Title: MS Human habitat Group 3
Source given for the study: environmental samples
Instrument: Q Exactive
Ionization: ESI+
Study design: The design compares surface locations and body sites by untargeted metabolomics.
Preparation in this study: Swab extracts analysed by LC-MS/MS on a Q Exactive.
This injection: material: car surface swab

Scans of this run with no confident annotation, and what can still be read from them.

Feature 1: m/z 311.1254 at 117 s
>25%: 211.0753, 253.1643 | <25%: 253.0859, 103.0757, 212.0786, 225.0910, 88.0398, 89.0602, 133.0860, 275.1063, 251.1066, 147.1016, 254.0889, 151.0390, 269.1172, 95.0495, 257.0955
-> Small ions: 147.1016 C7H15O3+, 133.0860 C6H13O3+, 103.0757 C5H11O2+, 89.0602 C4H9O2+, 88.0398 C3H6NO2+.

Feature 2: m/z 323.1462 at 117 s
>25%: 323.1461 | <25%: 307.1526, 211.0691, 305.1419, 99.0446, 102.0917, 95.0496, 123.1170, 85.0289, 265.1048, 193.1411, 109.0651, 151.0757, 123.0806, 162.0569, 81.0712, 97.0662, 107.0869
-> Small ions: 123.1170 C9H15+, 109.0651 C7H9O+, 102.0917 C5H12NO+, 99.0446 C5H7O2+, 95.0496 C6H7O+, 85.0289 C4H5O2+.

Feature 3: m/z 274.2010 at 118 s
>25%: 211.1328 [C12H19O3+], 153.0910, 99.0445 [C5H7O2+], 95.0496 [C6H7O+], 193.0516, 228.1595 [C12H22NO3+], 184.0465, 109.0651 [C7H9O+] | <25%: 169.1223 [C10H17O2+], 210.1489 [C12H20NO2+], 98.9758, 151.1117, 257.0970, 158.9962, 212.1367, 177.0071, 173.0359, 265.0721
-> Best ion formula, uncertain: C14H28NO4+.

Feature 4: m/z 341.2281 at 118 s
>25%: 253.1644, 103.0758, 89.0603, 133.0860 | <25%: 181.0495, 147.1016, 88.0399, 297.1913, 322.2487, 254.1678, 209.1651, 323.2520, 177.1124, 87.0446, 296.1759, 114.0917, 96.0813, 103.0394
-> Small ions: 147.1016 C7H15O3+, 133.0860 C6H13O3+, 114.0917 C6H12NO+, 103.0758 C5H11O2+, 96.0813 C6H10N+, 89.0603 C4H9O2+, 88.0399 C3H6NO2+, 87.0446 C4H7O2+. Possible markers: 133.0860 (polyethylene glycol unit), 89.0603 (polyethylene glycol unit).

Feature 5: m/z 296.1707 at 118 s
>25%: 103.0758 [C5H11O2+], 89.0602 [C4H9O2+], 88.0399 [C3H6NO2+], 133.0860 [C6H13O3+], 253.1644 [C11H25O6+] | <25%: 147.1015 [C7H15O3+], 103.0394 [C4H7O3+], 177.1122 [C8H17O4+], 87.0445 [C4H7O2+], 133.0650 [C9H9O+], 104.0790, 109.0652 [C7H9O+], 99.0447 [C5H7O2+], 254.1679, 131.0704 [C6H11O3+]
-> Tentatively COCCOCCOCCOCCOCCOC(N)=O or a related isomer (C12H25NO7, [M+H]+).
Chance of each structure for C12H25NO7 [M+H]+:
  COCCOCCOCCOCCOCCOC(N)=O (0.42)
  something else (0.58)

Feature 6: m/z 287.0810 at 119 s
>25%: 177.0676 [C7H14O3P+], 287.0851 | <25%: 123.0444 [C7H7O2+], 207.1378, 97.0055 [CH6O3P+], 81.0705 [C6H9+], 135.0442 [C8H7O2+], 99.0446 [C5H7O2+], 139.0390 [C7H7O3+], 178.0709, 99.0809 [C6H11O+], 149.0962, 123.0807, 101.0602 [C5H9O2+], 253.1075, 95.0496 [C6H7O+], 135.0209 [C4H8O3P+], 109.0652 [C7H9O+]
-> Likely formula C9H20O6P2 ([M+H]+, ion C9H21O6P2+).
Chance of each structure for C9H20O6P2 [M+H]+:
  CCC1(COP(C)(=O)OC)COP(C)(=O)OC1 (0.38)
  CCC1(COP(C)(=O)CO)COP(C)(=O)OC1 (0.14)
  COP1(=O)OC(C)(P(=O)(OC)OC)CC1(C)C (0.05)
  something else (0.43)

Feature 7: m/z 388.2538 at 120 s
>25%: 89.0602 [C4H9O2+ (piece *CCOCCO)], 133.0860 [C6H13O3+ (piece *CCOCCOCCO)], 371.2273 [C16H35O9+] | <25%: 177.1121 [C8H17O4+ (piece *CCOCCOCCOCCO)], 372.2307, 134.0893, 90.0635, 95.0860 [C7H11+]
-> Likely Octaethylene glycol, OCCOCCOCCOCCOCCOCCOCCOCCO (C16H34O9, [M+NH4]+).
Chance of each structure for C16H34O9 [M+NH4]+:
  Octaethylene glycol, OCCOCCOCCOCCOCCOCCOCCOCCO (0.90)
  something else (0.10)

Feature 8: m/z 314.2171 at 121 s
>25%: 103.0758 [C5H11O2+ (piece *CCOCCOC)], 89.0602 [C4H9O2+], 297.1905 [C13H29O7+], 133.0860 [C6H13O3+], 147.1016 [C7H15O3+ (piece *CCOCCOCCOC)] | <25%: 177.1121, 298.1941, 104.0790, 253.1643 [C11H25O6+]
-> Likely hexaethylene glycol monomethyl ether, COCCOCCOCCOCCOCCOCCO (C13H28O7, [M+NH4]+).
Chance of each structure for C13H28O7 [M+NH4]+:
  hexaethylene glycol monomethyl ether, COCCOCCOCCOCCOCCOCCO (0.76)
  something else (0.24)

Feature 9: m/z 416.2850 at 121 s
>25%: 89.0603 [C4H9O2+], 133.0861 [C6H13O3+], 371.2274 [C16H35O9+], 177.1122 [C8H17O4+] | <25%: 416.2849 [precursor], 372.2307, 134.0894, 283.1749 [C12H27O7+], 327.2012 [C14H31O8+], 221.1382 [C10H21O5+], 90.0636
-> Likely formula C18H38O9 ([M+NH4]+, ion C18H42NO9+).
Chance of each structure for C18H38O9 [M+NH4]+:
  3,6,9,12,15,18,21,24-octaoxahexacosan-1-ol, CCOCCOCCOCCOCCOCCOCCOCCOCCO (0.41)
  something else (0.59)

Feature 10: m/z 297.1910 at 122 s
>25%: 103.0758 [C5H11O2+ (piece *CCOCCOC)], 89.0603 [C4H9O2+], 133.0860 [C6H13O3+] | <25%: 147.1016 [C7H15O3+ (piece *CCOCCOCCOC)], 87.0447 [C4H7O2+], 104.0790, 177.1121 [C8H17O4+], 90.0636
-> Likely hexaethylene glycol monomethyl ether, COCCOCCOCCOCCOCCOCCO (C13H28O7, [M+H]+).
Chance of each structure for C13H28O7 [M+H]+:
  hexaethylene glycol monomethyl ether, COCCOCCOCCOCCOCCOCCO (0.76)
  something else (0.24)

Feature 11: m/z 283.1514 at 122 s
>25%: 283.1513 [precursor], 265.1414 [C13H22NaO4+] | <25%: 99.0445 [C5H7O2+], 266.1447, 247.1324, 109.0651 [C7H9O+], 95.0496 [C6H7O+], 123.0806, 205.1223 [C13H17O2+], 89.0603 [C4H9O2+], 209.1171 [C12H17O3+], 196.0730, 165.0907 [C10H13O2+], 207.1015, 183.1017 [C10H15O3+], 149.0960, 95.0859 [C7H11+], 125.0599 [C7H9O2+]
-> Likely formula C13H24O5 ([M+Na]+, ion C13H24NaO5+). This scan alone may not settle the call.

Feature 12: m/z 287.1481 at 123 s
>25%: 167.0703 [C9H11O3+], 163.0753, 195.1016 [C11H15O3+], 213.1122 [C11H17O4+], 107.0495 [C7H7O+] | <25%: 135.0805, 123.0443 [C7H7O2+], 168.0736, 135.0442 [C8H7O2+], 139.0390 [C7H7O3+], 207.1379 [C13H19O2+], 211.0963 [C11H15O4+], 149.0962, 193.0858 [C11H13O3+], 196.1052, 164.0788, 214.1152, 252.1591
-> Likely formula C14H22O6 ([M+H]+, ion C14H23O6+).
Chance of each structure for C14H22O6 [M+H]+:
  COc1cc(CCCO)cc(OC)c1OC(CO)CO (0.14)
  something else (0.86)

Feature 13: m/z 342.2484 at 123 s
>25%: 181.0496, 297.1908 [C13H29O7+], 103.0758 [C5H11O2+] | <25%: 133.0861 [C6H13O3+], 89.0603 [C4H9O2+], 147.1016 [C7H15O3+], 182.0531, 325.0922, 177.1122 [C8H17O4+], 81.0341 [C5H5O+], 298.1942, 155.0703 [C8H11O3+], 85.0291 [C4H5O2+], 239.1491 [C10H23O6+], 140.0470
-> Likely formula C15H32O7 ([M+NH4]+, ion C15H36NO7+).

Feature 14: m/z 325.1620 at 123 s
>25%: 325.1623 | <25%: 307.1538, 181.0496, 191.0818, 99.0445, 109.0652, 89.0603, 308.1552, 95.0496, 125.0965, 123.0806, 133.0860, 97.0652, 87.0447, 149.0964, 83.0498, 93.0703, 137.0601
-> Best ion formula, uncertain: C15H26NaO6+. This scan alone may not settle the call.

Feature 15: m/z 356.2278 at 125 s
>25%: 103.0758 [C5H11O2+], 89.0603 [C4H9O2+], 133.0860 [C6H13O3+], 103.0394 [C4H7O3+], 356.2318 [precursor], 99.0446 [C5H7O2+], 147.1016 [C7H15O3+], 123.0443 [C7H7O2+], 145.0497 [C6H9O4+], 311.1708 [C13H27O8+], 101.0602 [C5H9O2+] | <25%: 109.0651 [C7H9O+], 95.0859 [C7H11+], 87.0447 [C4H7O2+], 95.0496 [C6H7O+], 339.1821, 177.1144 [C11H15NO+•], 165.0932
-> Likely formula C15H30O8 ([M+NH4]+, ion C15H34NO8+). This scan alone may not settle the call.

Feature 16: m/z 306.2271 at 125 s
>25%: 207.1379 [C13H19O2+], 306.2280 [precursor], 225.1484 [C13H21O3+], 243.1590 [C13H23O4+], 149.0961, 101.0602 [C5H9O2+], 153.0911 [C9H13O2+], 99.0445 [C5H7O2+] | <25%: 95.0497 [C6H7O+], 143.1068 [C8H15O2+], 109.0651 [C7H9O+], 125.0963, 123.0806, 208.1413, 220.1545 [C10H22NO4+], 127.0391 [C6H7O3+], 181.0497, 226.1519
-> Likely formula C15H28O5 ([M+NH4]+, ion C15H32NO5+). This scan alone may not settle the call.

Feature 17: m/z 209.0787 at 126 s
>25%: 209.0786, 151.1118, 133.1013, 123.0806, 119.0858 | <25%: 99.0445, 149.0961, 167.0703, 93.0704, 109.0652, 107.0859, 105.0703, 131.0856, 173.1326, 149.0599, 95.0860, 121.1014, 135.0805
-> Small ions: 109.0652 C7H9O+, 107.0859 C8H11+, 99.0445 C5H7O2+, 95.0860 C7H11+, 93.0704 C7H9+.

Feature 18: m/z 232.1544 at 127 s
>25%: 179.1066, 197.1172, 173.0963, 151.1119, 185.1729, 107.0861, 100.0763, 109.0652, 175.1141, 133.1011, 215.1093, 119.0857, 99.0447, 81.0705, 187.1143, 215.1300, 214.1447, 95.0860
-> Ion formula C11H22NO4+; adduct and structure open.

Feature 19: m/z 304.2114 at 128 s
>25%: 207.1380 [C13H19O2+], 139.0391 [C7H7O3+], 225.1484 [C13H21O3+], 137.0598 [C8H9O2+], 99.0445 [C5H7O2+], 243.1590 [C13H23O4+], 223.1328 [C13H19O3+], 149.0961, 241.1430 [C13H21O4+], 101.0603 [C5H9O2+], 143.1069 [C8H15O2+], 151.0392 [C8H7O3+], 205.1223 [C13H17O2+] | <25%: 118.0502, 123.0444 [C7H7O2+], 123.0807, 269.1428, 251.1281
-> Best ion formula, uncertain: C15H30NO5+. This scan alone may not settle the call.

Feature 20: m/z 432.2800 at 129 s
>25%: 89.0603 [C4H9O2+ (piece *CCOCCO)], 133.0860 [C6H13O3+ (piece *CCOCCOCCO)] | <25%: 177.1121 [C8H17O4+ (piece *CCOCCOCCOCCO)], 415.2535 [C18H39O10+], 87.0446 [C4H7O2+], 416.2570, 134.0894, 90.0635, 221.1383 [C10H21O5+ (piece *CCOCCOCCOCCOCCO)]
-> Likely Nonaethylene glycol, OCCOCCOCCOCCOCCOCCOCCOCCOCCO (C18H38O10, [M+NH4]+).
Chance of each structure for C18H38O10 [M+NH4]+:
  Nonaethylene glycol, OCCOCCOCCOCCOCCOCCOCCOCCOCCO (0.88)
  something else (0.12)

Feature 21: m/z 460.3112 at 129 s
>25%: 89.0602 [C4H9O2+], 133.0860 [C6H13O3+], 415.2534 [C18H39O10+], 177.1121 [C8H17O4+], 265.1430 | <25%: 460.3116 [precursor], 416.2572, 134.0894, 221.1381 [C10H21O5+], 87.0446 [C4H7O2+], 371.2273 [C16H35O9+], 247.1329 [C15H19O3+], 90.0635
-> [M+NH4]+ of C20H42O10; best candidate, uncertain: PEG-10EO, CCOCCOCCOCCOCCOCCOCCOCCOCCOCCO.
Chance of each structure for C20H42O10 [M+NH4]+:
  PEG-10EO, CCOCCOCCOCCOCCOCCOCCOCCOCCOCCO (0.54)
  something else (0.46)

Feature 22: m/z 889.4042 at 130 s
>25%: 265.1433 [C15H21O4+] | <25%: 247.1328 [C15H19O3+], 266.1466, 193.0860 [C11H13O3+], 111.0444 [C6H7O2+], 217.1226 [C14H17O2+], 199.1118 [C14H15O+]
-> Best ion formula, uncertain: C42H65O20+.

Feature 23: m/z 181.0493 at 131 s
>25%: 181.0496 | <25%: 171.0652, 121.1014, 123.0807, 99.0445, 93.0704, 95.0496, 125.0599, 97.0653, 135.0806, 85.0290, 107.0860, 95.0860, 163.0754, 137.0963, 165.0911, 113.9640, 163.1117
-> Ion formula C9H9O4+; adduct and structure open.

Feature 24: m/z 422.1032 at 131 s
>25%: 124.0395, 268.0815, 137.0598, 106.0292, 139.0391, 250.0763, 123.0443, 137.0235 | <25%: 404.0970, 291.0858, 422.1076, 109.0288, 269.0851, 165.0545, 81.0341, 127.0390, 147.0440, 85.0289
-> Ranked ion formulas (unconfirmed): C23H17FNO6+ (89% of fragment height). Small ions: 139.0391 C7H7O3+, 127.0390 C6H7O3+, 124.0395 C6H6NO2+, 123.0443 C7H7O2+, 109.0288 C6H5O2+, 85.0289 C4H5O2+, 81.0341 C5H5O+.

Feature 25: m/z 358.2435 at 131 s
>25%: 103.0758 [C5H11O2+ (piece *CCOCCOC)], 89.0603 [C4H9O2+], 133.0860 [C6H13O3+], 147.1016 [C7H15O3+ (piece *CCOCCOCCOC)], 341.2168 [C15H33O8+] | <25%: 177.1121 [C8H17O4+], 342.2203, 297.1905 [C13H29O7+], 104.0791, 134.0893, 148.1048
-> Likely COCCOCCOCCOCCOCCOCCOCCO (C15H32O8, [M+NH4]+).
Chance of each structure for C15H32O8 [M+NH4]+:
  COCCOCCOCCOCCOCCOCCOCCO (0.76)
  something else (0.24)
